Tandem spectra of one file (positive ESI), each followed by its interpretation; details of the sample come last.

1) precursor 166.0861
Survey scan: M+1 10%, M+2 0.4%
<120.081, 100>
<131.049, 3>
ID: C9H11NO2, seen as [M+H]+; assigned to Phenylalanine, NC(Cc1ccccc1)C(=O)O. Class: Carboxylic acids and derivatives. It comes off at 9.8 min. Collision energy 35.
Ranked candidates for C9H11NO2 [M+H]+: Phenylalanine, NC(Cc1ccccc1)C(=O)O, p=0.93; none of these, p=0.07
Annotated peaks: 120.081 = C8H10N+ phenylalanine immonium

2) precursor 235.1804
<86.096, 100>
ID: Likely formula C14H22N2O ([M+H]+, ion C14H23N2O+). A better scan would help confirm this. It comes off at 10.8 min. Collision energy 35.
Annotated peaks: 86.096 = C5H12N+

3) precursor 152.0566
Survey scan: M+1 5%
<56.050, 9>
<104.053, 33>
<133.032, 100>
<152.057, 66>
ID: Ion formula C5H6N5O+; adduct and structure open. A better scan would help confirm this. Much of the strong signal is not assigned to this ion. It comes off at 11.0 min. Collision energy 35.

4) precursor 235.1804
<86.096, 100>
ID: Likely formula C14H22N2O ([M+H]+, ion C14H23N2O+). A better scan would help confirm this. It comes off at 11.3 min. Collision energy 35.
Annotated peaks: 86.096 = C5H12N+

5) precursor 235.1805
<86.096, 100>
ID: Likely formula C14H22N2O ([M+H]+, ion C14H23N2O+). A better scan would help confirm this. It comes off at 12.6 min. Collision energy 35.
Annotated peaks: 86.096 = C5H12N+

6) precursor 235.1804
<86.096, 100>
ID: Likely formula C14H22N2O ([M+H]+, ion C14H23N2O+). It comes off at 12.8 min. Collision energy 35.
Annotated peaks: 86.096 = C5H12N+

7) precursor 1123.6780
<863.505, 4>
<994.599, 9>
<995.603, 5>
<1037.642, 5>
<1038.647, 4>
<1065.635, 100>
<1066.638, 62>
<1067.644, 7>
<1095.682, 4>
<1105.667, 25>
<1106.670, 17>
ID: Best ion formula, uncertain: C60H92N8NaO11+. It comes off at 13.8 min. Collision energy 35.
Ranked candidates for C60H92N8O11 [M+Na]+: Aureobasidin A, CCC(C)C1NC(=O)C2CCCN2C(=O)C(Cc2ccccc2)N(C)C(=O)C(Cc2ccccc2)NC(=O)C(C(C)C)N(C)C(=O)C(C(C)CC)OC(=O)C(C(C)(C)O)N(C)C(=O)C(CC(C)C)NC(=O)C(C(C)C)N(C)C1=O, p=0.29; none of these, p=0.71
Annotated peaks: 1105.667 = C60H90N8NaO10+ loss of H2O

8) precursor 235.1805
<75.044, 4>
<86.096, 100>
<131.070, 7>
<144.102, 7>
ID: Likely formula C14H22N2O ([M+H]+, ion C14H23N2O+). A better scan would help confirm this. It comes off at 13.9 min. Collision energy 35.
Annotated peaks: 86.096 = C5H12N+

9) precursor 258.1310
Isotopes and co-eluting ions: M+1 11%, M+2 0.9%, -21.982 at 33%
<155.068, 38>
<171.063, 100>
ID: Best ion formula, uncertain: C10H21NNaO5+. It comes off at 13.9 min. Collision energy 35.
Annotated peaks: 171.063 = C6H12NaO4+ loss of C4H9NO; 155.068 = C6H12NaO3+

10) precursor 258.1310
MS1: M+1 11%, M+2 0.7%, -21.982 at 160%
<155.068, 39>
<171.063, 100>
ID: Best ion formula, uncertain: C10H21NNaO5+. It comes off at 14.3 min. Collision energy 35.
Annotated peaks: 171.063 = C6H12NaO4+ loss of C4H9NO; 155.068 = C6H12NaO3+

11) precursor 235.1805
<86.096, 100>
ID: Likely formula C14H22N2O ([M+H]+, ion C14H23N2O+). It comes off at 14.5 min. Collision energy 35.
Annotated peaks: 86.096 = C5H12N+

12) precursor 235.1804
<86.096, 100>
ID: Likely formula C14H22N2O ([M+H]+, ion C14H23N2O+). A better scan would help confirm this. It comes off at 15.4 min. Collision energy 35.
Annotated peaks: 86.096 = C5H12N+

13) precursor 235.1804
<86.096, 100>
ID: Likely formula C14H22N2O ([M+H]+, ion C14H23N2O+). A better scan would help confirm this. It comes off at 15.8 min. Collision energy 35.
Annotated peaks: 86.096 = C5H12N+

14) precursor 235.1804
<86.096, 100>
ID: Likely formula C14H22N2O ([M+H]+, ion C14H23N2O+). Class: Benzene and substituted derivatives. It comes off at 16.6 min. Collision energy 35.
Annotated peaks: 86.096 = C5H12N+

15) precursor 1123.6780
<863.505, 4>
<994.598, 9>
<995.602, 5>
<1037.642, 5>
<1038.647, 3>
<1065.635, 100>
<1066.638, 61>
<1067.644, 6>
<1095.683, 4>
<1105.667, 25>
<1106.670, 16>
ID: Best ion formula, uncertain: C60H92N8NaO11+. It comes off at 17.2 min. Collision energy 35.
Ranked candidates for C60H92N8O11 [M+Na]+: Aureobasidin A, CCC(C)C1NC(=O)C2CCCN2C(=O)C(Cc2ccccc2)N(C)C(=O)C(Cc2ccccc2)NC(=O)C(C(C)C)N(C)C(=O)C(C(C)CC)OC(=O)C(C(C)(C)O)N(C)C(=O)C(CC(C)C)NC(=O)C(C(C)C)N(C)C1=O, p=0.29; none of these, p=0.71
Annotated peaks: 1105.667 = C60H90N8NaO10+ loss of H2O; 1065.635 = C57H86N8NaO10+ loss of C3H6O

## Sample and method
Source given for the study: Chlamydomonas reinhardtii
Mass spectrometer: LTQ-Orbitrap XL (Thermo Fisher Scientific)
Sample metadata: strain: C-9; organism: Chlamydomonas reinhardtii
Study: Chlamydomonas reinhardtii metabolite analysis
